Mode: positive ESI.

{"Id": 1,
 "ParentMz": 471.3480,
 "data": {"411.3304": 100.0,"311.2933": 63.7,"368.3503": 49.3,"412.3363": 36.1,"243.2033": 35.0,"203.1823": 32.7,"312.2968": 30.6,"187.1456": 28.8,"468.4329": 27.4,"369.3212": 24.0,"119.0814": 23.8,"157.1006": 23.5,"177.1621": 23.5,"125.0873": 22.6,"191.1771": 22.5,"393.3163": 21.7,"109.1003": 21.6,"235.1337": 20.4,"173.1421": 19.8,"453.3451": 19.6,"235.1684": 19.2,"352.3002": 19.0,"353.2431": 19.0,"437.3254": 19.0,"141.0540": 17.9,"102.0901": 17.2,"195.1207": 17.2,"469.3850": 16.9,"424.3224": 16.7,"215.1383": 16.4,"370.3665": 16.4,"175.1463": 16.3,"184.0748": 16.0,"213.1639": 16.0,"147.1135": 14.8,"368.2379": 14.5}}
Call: Tentative composition C30H47O4+. Much of the strong signal is not assigned to this ion. RT = 443 s

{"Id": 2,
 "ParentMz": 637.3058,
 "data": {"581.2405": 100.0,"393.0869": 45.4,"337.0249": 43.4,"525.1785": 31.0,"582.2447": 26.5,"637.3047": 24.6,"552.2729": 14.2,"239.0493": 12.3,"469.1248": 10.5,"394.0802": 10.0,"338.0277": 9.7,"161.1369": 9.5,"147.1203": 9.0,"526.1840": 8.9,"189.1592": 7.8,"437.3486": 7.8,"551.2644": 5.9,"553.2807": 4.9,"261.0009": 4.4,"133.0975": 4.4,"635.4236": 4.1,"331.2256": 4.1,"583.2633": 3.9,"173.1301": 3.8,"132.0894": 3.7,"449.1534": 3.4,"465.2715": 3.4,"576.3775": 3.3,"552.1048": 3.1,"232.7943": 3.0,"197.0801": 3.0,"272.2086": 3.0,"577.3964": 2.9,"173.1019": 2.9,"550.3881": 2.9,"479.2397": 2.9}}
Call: Tentative composition C33H51O8P2+. (p = 0.58). RT = 456 s.
Ranked candidates for C33H50O8P2 [M+H]+: CC(C)(C)c1ccc(OP2(=O)OCC3(CO2)COP(=O)(Oc2ccc(C(C)(C)C)cc2C(C)(C)C)OC3)c(C(C)(C)C)c1, p=47%; other, p=53%
Fragment ions: 331.2256: C21H31O3+; 393.0869: C15H23O8P2+; 525.1785: C25H35O8P2+; 581.2405: C29H43O8P2+ (C4H8 lost); 637.3047: precursor

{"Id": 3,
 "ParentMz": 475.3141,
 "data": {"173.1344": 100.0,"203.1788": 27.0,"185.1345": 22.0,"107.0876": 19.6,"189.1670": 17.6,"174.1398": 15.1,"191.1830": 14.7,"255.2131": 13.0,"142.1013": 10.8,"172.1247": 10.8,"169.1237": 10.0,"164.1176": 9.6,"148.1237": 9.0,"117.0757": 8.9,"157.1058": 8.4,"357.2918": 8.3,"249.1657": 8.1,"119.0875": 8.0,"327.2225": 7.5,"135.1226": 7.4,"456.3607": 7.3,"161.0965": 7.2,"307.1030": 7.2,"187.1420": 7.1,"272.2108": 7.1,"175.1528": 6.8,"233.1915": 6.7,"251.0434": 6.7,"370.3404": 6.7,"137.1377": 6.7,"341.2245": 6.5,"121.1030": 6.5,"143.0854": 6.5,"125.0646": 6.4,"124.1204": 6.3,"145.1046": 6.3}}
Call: Tentative composition C30H44NaO3+. This ion alone may not settle the call. Much of the strong signal is not assigned to this ion. RT = 437 s

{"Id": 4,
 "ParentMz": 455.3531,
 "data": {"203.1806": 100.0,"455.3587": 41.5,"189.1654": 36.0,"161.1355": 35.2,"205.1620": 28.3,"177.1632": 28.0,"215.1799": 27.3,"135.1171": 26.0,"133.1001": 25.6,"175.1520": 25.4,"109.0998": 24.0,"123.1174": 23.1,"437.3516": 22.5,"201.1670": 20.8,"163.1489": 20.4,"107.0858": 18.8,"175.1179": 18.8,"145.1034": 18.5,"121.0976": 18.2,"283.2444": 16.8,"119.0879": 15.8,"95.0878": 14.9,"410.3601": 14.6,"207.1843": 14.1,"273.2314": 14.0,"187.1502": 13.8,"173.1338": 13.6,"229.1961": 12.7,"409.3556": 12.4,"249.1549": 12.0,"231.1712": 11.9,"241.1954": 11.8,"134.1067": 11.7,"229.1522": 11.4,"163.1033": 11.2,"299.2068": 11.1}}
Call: The ion is C30H47O3+. RT = 453 s

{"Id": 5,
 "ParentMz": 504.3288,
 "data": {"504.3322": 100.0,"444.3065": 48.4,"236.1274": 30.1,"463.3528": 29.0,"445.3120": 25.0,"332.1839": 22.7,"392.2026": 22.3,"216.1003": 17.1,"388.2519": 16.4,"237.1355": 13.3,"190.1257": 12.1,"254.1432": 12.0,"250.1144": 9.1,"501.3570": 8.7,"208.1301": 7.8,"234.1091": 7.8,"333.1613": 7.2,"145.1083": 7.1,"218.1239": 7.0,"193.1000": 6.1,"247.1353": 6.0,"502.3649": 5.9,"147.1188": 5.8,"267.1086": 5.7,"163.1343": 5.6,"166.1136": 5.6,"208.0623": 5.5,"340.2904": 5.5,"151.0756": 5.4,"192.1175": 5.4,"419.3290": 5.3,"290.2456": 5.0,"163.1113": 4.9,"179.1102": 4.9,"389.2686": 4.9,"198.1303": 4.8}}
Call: C27H47NNaO6+; most likely C27H47NO6 as [M+Na]+. No structure assigned. This scan alone may not settle the call. (p = 0.89). RT = 458 s.
Fragment ions: 151.0756: C9H11O2+; 163.1113: C11H15O+; 208.0623: C10H10NO4+; 208.1301: C10H19NNaO2+; 216.1003: C11H15NNaO2+; 234.1091: C11H17NNaO3+; 290.2456: C17H33NNaO+; 332.1839: C17H27NNaO4+; 392.2026: C19H31NNaO6+; 444.3065: C25H43NNaO4+ (C2H4O2 lost); 504.3322: precursor

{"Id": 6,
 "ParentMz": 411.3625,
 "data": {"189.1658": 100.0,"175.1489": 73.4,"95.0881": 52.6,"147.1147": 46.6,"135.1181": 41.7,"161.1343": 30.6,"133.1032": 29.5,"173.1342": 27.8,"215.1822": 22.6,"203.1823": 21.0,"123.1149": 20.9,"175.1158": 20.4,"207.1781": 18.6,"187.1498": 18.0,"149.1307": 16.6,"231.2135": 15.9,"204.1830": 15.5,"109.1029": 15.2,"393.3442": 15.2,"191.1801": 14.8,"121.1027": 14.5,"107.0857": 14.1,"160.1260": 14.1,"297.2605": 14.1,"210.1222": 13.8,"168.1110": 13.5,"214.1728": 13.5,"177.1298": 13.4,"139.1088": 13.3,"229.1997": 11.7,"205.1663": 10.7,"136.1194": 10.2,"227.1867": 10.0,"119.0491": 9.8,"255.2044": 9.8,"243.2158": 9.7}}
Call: Tentative composition C29H47O+. Much of the strong signal is not assigned to this ion. RT = 459 s

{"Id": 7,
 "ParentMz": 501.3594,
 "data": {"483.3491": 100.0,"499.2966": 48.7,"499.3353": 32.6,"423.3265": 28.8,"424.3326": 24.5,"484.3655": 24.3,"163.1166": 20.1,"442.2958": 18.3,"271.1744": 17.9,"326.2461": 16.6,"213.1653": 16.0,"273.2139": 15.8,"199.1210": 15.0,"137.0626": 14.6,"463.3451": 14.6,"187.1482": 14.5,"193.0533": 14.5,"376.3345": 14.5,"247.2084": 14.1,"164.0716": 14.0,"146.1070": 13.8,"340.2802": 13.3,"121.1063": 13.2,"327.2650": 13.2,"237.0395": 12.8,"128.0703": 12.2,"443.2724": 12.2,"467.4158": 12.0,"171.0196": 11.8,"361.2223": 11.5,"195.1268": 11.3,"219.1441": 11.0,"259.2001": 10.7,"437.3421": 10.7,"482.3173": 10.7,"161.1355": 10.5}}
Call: Tentative composition C31H49O5+. This scan alone may not settle the call. Much of the strong signal is not assigned to this ion. RT = 467 s

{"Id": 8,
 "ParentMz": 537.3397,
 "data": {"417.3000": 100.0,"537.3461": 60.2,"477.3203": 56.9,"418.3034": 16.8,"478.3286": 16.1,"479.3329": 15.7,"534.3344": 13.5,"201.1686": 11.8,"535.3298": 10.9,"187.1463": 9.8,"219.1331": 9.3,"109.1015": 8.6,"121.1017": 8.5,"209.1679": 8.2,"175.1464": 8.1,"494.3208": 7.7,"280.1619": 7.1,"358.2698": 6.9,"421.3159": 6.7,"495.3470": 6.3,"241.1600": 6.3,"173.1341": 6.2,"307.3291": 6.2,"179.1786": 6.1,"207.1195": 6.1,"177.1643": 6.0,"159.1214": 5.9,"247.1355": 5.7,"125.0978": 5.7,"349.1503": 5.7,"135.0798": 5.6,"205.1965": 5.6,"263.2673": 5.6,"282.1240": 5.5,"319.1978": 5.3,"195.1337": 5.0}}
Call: Precursor loses C2H4O2 to 477.3203. Small ions: 121.1017 C9H13+, 109.1015 C8H13+. RT = 448 s

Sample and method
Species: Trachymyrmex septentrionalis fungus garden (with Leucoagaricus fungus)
Mass spectrometer: maXis
Health: healthy
Material: fungus garden
Latitude and longitude as deposited: 34.68 N, 78.60 W
Method: UPLC C18 reversed phase, maXis Q-TOF, ESI positive
Extract: dichloromethane-methanol 2:1
Setting: North Carolina (colony collection site)
Study: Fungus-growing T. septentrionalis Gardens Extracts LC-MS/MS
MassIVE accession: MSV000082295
